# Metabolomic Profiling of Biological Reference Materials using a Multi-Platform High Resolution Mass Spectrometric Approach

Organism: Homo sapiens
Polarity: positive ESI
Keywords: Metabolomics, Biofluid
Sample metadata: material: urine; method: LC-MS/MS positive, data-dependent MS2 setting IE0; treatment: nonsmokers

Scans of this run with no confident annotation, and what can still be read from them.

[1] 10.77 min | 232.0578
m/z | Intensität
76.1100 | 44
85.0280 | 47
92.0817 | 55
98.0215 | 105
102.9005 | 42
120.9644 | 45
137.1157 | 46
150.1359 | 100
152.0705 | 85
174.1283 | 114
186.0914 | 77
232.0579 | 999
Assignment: The ion is C10H11NNaO4+. This ion alone may not settle the call.

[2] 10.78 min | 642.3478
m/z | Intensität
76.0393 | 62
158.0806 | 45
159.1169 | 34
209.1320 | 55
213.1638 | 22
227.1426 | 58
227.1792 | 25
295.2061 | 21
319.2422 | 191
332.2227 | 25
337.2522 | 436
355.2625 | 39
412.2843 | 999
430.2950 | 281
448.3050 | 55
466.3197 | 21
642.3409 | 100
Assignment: Tentatively CC(CCC(=O)NCC(=O)O)C1CCC2C3C(O)CC4CC(OC5OC(C(=O)O)C(O)C(O)C5O)CCC4(C)C3CC(O)C12C or a related isomer (C32H51NO12, [M+H]+). Class: Steroids and steroid derivatives. Estimated probability 0.52.
Candidates for C32H51NO12 [M+H]+, with the chance of each: CC(CCC(=O)NCC(=O)O)C1CCC2C3C(O)CC4CC(OC5OC(C(=O)O)C(O)C(O)C5O)CCC4(C)C3CC(O)C12C, p=19%; CC(CCC(=O)NCC(=O)O)C1CCC2C3CCC4CC(OC5OC(C(=O)O)C(O)C(O)C5O)CC(O)C4(C)C3CC(O)C12C, p=4%; CC(CCC(=O)NCC(=O)O)C1CCC2C3C(O)CC4CC(O)CCC4(C)C3CC(OC3OC(C(=O)O)C(O)C(O)C3O)C12C (in silico), p=3%; other, p=74%
Fragment ions: 76.0393 = C2H6NO2+; 158.0806 = C7H12NO3+; 209.1320 = C16H17+; 227.1426 = C16H19O+; 319.2422 = C24H31+; 337.2522 = C24H33O+; 412.2843 = C26H38NO3+; 430.2950 = C26H40NO4+; 448.3050 = C26H42NO5+; 642.3409 = C32H52NO12+ precursor

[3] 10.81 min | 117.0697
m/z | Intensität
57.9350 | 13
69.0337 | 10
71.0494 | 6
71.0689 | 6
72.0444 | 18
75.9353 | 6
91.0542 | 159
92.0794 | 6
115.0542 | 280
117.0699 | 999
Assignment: The ion is C9H9+.

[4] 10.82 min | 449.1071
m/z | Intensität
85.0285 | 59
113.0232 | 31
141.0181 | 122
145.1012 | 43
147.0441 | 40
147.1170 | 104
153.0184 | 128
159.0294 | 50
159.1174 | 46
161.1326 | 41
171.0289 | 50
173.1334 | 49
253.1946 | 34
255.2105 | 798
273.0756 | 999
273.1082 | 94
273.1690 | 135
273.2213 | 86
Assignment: Tentative composition C21H21O11+. Estimated probability 0.83.
Fragment ions: 85.0285 = C4H5O2+; 141.0181 = C6H5O4+; 145.1012 = C11H13+; 147.0441 = C9H7O2+; 147.1170 = C11H15+; 153.0184 = C7H5O4+; 159.0294 = C6H7O5+; 159.1174 = C12H15+; 171.0289 = C7H7O5+; 173.1334 = C13H17+; 273.0756 = C15H13O5+

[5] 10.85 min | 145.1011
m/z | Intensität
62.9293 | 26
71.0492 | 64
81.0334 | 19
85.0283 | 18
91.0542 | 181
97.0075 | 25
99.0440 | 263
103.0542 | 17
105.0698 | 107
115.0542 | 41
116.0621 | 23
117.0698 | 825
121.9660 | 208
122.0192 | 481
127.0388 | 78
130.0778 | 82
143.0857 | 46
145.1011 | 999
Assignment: Tentative composition C11H13+. Estimated probability 0.74.
Fragment ions: 91.0542 = C7H7+; 105.0698 = C8H9+; 115.0542 = C9H7+; 117.0698 = C9H9+; 145.1011 = C11H13+ precursor

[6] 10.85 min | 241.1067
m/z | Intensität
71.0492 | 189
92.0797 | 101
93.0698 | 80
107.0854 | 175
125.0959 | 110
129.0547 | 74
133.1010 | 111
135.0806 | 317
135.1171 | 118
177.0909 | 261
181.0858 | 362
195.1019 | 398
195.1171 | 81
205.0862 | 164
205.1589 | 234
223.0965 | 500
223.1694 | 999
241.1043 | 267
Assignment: Likely formula C12H16O5 ([M+H]+, ion C12H17O5+). Estimated probability 0.82.
Fragment ions: 71.0492 = C4H7O+; 93.0698 = C7H9+; 107.0854 = C8H11+; 125.0959 = C8H13O+; 129.0547 = C6H9O3+; 133.1010 = C10H13+; 135.0806 = C9H11O+; 135.1171 = C10H15+; 177.0909 = C11H13O2+; 181.0858 = C10H13O3+; 195.1019 = C11H15O3+; 205.0862 = C12H13O3+; 223.0965 = C12H15O4+; 241.1043 = C12H17O5+ precursor

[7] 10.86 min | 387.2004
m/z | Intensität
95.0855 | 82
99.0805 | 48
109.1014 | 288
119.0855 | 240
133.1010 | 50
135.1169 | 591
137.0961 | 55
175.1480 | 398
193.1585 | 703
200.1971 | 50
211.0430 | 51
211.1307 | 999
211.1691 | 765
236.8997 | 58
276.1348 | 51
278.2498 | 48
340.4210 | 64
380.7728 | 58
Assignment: Likely formula C19H30O8 ([M+H]+, ion C19H31O8+). Estimated probability 0.88.
Fragment ions: 95.0855 = C7H11+; 99.0805 = C6H11O+; 109.1014 = C8H13+; 119.0855 = C9H11+; 133.1010 = C10H13+; 135.1169 = C10H15+; 137.0961 = C9H13O+; 175.1480 = C13H19+; 193.1585 = C13H21O+; 211.1691 = C13H23O2+

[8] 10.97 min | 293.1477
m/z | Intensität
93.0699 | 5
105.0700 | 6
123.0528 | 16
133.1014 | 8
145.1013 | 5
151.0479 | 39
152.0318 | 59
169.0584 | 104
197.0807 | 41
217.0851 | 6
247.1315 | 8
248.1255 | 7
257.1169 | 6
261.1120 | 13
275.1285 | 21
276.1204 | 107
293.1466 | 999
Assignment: A weak lead: FA 8:1 amide of glutamine, C13H22N2O4, [M+Na]+. Estimated probability 0.58.
Fragment ions: 93.0699 = C7H9+; 105.0700 = C8H9+; 123.0528 = C4H8N2NaO+; 133.1014 = C10H13+; 145.1013 = C11H13+; 151.0479 = C5H8N2NaO2+; 152.0318 = C5H7NNaO3+; 169.0584 = C5H10N2NaO3+; 197.0807 = C10H13O4+; 248.1255 = C12H19NNaO3+; 276.1204 = C13H19NNaO4+; 293.1466 = C13H22N2NaO4+ precursor

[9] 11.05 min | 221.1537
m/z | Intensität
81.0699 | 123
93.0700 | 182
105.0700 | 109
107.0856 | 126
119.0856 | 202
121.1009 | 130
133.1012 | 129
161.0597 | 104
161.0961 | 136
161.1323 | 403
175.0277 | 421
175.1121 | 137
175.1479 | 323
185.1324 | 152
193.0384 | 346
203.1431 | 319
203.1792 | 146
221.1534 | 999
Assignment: The ion is C14H21O2+. Estimated probability 0.99.
Fragment ions: 81.0699 = C6H9+; 93.0700 = C7H9+; 105.0700 = C8H9+; 107.0856 = C8H11+; 119.0856 = C9H11+; 121.1009 = C9H13+; 133.1012 = C10H13+; 161.0961 = C11H13O+; 161.1323 = C12H17+; 175.1121 = C12H15O+; 175.1479 = C13H19+; 185.1324 = C14H17+; 203.1431 = C14H19O+; 221.1534 = C14H21O2+ precursor

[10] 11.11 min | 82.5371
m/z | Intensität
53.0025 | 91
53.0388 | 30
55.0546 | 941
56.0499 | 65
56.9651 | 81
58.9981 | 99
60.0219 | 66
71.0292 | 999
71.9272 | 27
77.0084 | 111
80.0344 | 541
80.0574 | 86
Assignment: Not annotated.

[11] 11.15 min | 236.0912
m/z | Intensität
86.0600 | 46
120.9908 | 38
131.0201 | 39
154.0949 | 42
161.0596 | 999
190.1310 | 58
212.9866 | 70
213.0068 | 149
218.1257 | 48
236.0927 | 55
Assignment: Tentative composition C12H14NO4+. Estimated probability 0.65.
Fragment ions: 86.0600 = C4H8NO+; 161.0596 = C10H9O2+; 236.0927 = C12H14NO4+ precursor

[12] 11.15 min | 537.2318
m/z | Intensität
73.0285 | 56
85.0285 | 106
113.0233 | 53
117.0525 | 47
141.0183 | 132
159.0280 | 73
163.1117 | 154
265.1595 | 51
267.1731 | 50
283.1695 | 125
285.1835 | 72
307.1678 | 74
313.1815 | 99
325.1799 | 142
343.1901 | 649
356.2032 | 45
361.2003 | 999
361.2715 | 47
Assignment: Tentative composition C27H37O11+. Estimated probability 0.52.
Candidates for C27H36O11 [M+H]+, with the chance of each: Aldosterone 18-glucuronide, CC12CCC(=O)C=C1CCC1C2C2CC3(C(OC4OC(C(=O)O)C(O)C(O)C4O)O2)C(C(=O)CO)CCC13, p=8%; CC12CCC(=O)C=C1CCC1C2C(=O)CC2(C)C1CCC2(O)C(=O)COC1OC(C(=O)O)C(O)C(O)C1O (in silico), p=5%; other, p=87%
Fragment ions: 73.0285 = C3H5O2+; 85.0285 = C4H5O2+; 113.0233 = C5H5O3+; 141.0183 = C6H5O4+; 159.0280 = C6H7O5+; 163.1117 = C11H15O+; 265.1595 = C19H21O+; 283.1695 = C19H23O2+; 325.1799 = C21H25O3+; 343.1901 = C21H27O4+; 361.2003 = C21H29O5+

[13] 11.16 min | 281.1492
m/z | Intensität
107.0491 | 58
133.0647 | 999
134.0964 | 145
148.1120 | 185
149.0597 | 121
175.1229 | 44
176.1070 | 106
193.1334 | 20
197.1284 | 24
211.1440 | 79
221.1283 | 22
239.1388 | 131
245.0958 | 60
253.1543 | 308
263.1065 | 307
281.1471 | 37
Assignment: Tentative composition C14H21N2O4+. Estimated probability 0.90.
Fragment ions: 107.0491 = C7H7O+; 133.0647 = C9H9O+; 134.0964 = C9H12N+; 148.1120 = C10H14N+; 149.0597 = C9H9O2+; 175.1229 = C11H15N2+; 176.1070 = C11H14NO+; 211.1440 = C11H19N2O2+; 239.1388 = C12H19N2O3+; 253.1543 = C13H21N2O3+; 281.1471 = C14H21N2O4+ precursor

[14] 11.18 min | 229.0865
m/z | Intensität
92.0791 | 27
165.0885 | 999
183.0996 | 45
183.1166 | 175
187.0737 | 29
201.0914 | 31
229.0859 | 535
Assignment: Likely formula C9H18O3S ([M+Na]+, ion C9H18NaO3S+). This ion alone may not settle the call. Estimated probability 0.90.
Fragment ions: 165.0885 = C8H14NaO2+; 183.0996 = C8H16NaO3+; 229.0859 = C9H18NaO3S+ precursor

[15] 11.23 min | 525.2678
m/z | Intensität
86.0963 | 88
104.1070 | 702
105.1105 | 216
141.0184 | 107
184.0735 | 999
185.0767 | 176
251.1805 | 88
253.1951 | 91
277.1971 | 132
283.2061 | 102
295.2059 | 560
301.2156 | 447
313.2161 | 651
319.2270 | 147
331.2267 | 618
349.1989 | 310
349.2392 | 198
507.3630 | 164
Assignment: By mass alone: 141.0184 C6H5O4+, 104.1070 C5H14NO+, 86.0963 C5H12N+.

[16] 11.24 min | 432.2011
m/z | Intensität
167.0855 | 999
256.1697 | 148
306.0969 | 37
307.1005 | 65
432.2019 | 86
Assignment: Likely Diphenhydramine N-glucuronide, C[N+](C)(CCOC(c1ccccc1)c1ccccc1)C1OC(C(=O)O)C(O)C(O)C1O (C23H30NO7, [M]+). Class: Organooxygen compounds. Estimated probability 0.77.
Candidates for C23H30NO7 [M]+, with the chance of each: Diphenhydramine N-glucuronide, C[N+](C)(CCOC(c1ccccc1)c1ccccc1)C1OC(C(=O)O)C(O)C(O)C1O, p=77%; other, p=23%
Fragment ions: 167.0855 = C13H11+ from *C(c1ccccc1)c1ccccc1; 256.1697 = C17H22NO+; 432.2019 = C23H30NO7+ precursor

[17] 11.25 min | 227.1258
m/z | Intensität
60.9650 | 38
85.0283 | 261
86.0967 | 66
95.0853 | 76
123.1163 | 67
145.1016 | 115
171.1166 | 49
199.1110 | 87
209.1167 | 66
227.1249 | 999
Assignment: By mass alone: 123.1163 C9H15+, 95.0853 C7H11+, 86.0967 C5H12N+, 85.0283 C4H5O2+.

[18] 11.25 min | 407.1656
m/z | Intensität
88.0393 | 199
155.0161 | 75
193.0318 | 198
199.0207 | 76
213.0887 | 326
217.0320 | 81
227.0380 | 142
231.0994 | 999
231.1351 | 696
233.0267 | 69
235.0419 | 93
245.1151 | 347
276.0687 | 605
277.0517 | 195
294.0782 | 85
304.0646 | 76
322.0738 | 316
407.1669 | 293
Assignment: By mass alone: 88.0393 C3H6NO2+.

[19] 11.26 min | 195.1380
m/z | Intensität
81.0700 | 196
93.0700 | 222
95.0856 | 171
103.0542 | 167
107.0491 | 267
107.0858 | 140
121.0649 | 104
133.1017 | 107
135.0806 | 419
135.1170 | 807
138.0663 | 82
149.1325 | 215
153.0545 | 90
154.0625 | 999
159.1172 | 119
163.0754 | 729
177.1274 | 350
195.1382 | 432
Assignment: The ion is C12H19O2+. Estimated probability 1.00.
Fragment ions: 81.0700 = C6H9+; 93.0700 = C7H9+; 95.0856 = C7H11+; 103.0542 = C8H7+; 107.0491 = C7H7O+; 107.0858 = C8H11+; 121.0649 = C8H9O+; 133.1017 = C10H13+; 135.0806 = C9H11O+; 135.1170 = C10H15+; 149.1325 = C11H17+; 159.1172 = C12H15+; 177.1274 = C12H17O+; 195.1382 = C12H19O2+ precursor

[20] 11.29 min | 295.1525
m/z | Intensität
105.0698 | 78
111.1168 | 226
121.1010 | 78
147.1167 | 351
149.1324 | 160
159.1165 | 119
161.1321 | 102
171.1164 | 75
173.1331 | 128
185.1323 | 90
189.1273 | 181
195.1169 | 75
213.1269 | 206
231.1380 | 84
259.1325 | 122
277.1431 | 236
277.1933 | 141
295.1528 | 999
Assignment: Formula candidates: C15H20N4NaO+ (score 0.13, explains 74%). Neutral losses: H2O to 277.1431, 2 H2O to 259.1325. By mass alone: 171.1164 C13H15+, 161.1321 C12H17+, 159.1165 C12H15+, 149.1324 C11H17+, 147.1167 C11H15+, 121.1010 C9H13+, 111.1168 C8H15+, 105.0698 C8H9+.

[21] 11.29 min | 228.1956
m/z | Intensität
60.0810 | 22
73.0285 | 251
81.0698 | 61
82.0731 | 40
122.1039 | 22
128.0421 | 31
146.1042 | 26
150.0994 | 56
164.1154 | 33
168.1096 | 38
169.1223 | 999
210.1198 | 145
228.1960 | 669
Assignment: Tentative composition C13H26NO2+. The call may need more than this one scan. Estimated probability 0.84.
Fragment ions: 73.0285 = C3H5O2+; 81.0698 = C6H9+; 169.1223 = C10H17O2+; 228.1960 = C13H26NO2+ precursor

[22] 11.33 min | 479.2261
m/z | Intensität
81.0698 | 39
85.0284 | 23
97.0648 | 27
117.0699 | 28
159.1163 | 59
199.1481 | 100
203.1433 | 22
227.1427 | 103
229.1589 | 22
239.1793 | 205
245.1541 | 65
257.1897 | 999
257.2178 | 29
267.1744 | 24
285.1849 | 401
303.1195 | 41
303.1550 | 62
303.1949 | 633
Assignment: Tentative composition C25H35O9+. Estimated probability 0.66.
Fragment ions: 159.1163 = C12H15+; 199.1481 = C15H19+; 227.1427 = C16H19O+; 239.1793 = C18H23+; 245.1541 = C16H21O2+; 257.1897 = C18H25O+; 285.1849 = C19H25O2+; 303.1949 = C19H27O3+

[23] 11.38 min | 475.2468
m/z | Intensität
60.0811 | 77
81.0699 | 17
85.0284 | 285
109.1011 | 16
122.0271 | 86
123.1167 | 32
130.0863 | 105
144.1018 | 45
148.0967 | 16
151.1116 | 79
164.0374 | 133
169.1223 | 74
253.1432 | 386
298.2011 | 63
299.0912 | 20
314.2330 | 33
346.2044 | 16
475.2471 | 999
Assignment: Likely formula C22H38N2O7S ([M+H]+, ion C22H39N2O7S+). This scan alone may not settle the call. Estimated probability 0.74.
Candidates for C22H38N2O7S [M+H]+, with the chance of each: CCCCCC=CC(CC(=O)OC(CC(=O)[O-])C[N+](C)(C)C)SCC(NC(C)=O)C(=O)O (in silico), p=8%; CCCCCC=CC(CC(=O)OC(CCC(=O)[O-])[N+](C)(C)C)SCC(NC(C)=O)C(=O)O (in silico), p=4%; other, p=88%
Fragment ions: 60.0811 = C3H10N+; 81.0699 = C6H9+; 85.0284 = C4H5O2+; 109.1011 = C8H13+; 122.0271 = C3H8NO2S+; 123.1167 = C9H15+; 130.0863 = C6H12NO2+; 144.1018 = C7H14NO2+; 148.0967 = C6H14NO3+; 151.1116 = C10H15O+; 164.0374 = C5H10NO3S+; 169.1223 = C10H17O2+; 253.1432 = C14H21O4+; 298.2011 = C16H28NO4+; 299.0912 = C9H19N2O7S+; 314.2330 = C17H32NO4+; 346.2044 = C17H32NO4S+; 475.2471 = C22H39N2O7S+ precursor

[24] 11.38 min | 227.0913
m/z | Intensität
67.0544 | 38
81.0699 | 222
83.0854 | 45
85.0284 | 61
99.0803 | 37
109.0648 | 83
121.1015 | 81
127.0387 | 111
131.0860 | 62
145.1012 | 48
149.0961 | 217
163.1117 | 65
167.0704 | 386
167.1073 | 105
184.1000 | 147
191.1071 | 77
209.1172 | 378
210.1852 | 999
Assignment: Tentative composition C11H15O5+. The call may need more than this one scan. Some main peaks are unassigned, so the spectrum may be mixed.

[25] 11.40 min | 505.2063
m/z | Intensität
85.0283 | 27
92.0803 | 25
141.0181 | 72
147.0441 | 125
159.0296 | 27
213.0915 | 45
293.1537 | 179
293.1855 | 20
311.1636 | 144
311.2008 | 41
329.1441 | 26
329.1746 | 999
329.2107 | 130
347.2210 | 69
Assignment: Likely formula C26H32O10 ([M+H]+, ion C26H33O10+). Estimated probability 0.78.
Fragment ions: 141.0181 = C6H5O4+; 147.0441 = C9H7O2+; 213.0915 = C14H13O2+; 293.1537 = C20H21O2+; 311.1636 = C20H23O3+; 311.2008 = C21H27O2+; 329.1746 = C20H25O4+; 329.2107 = C21H29O3+
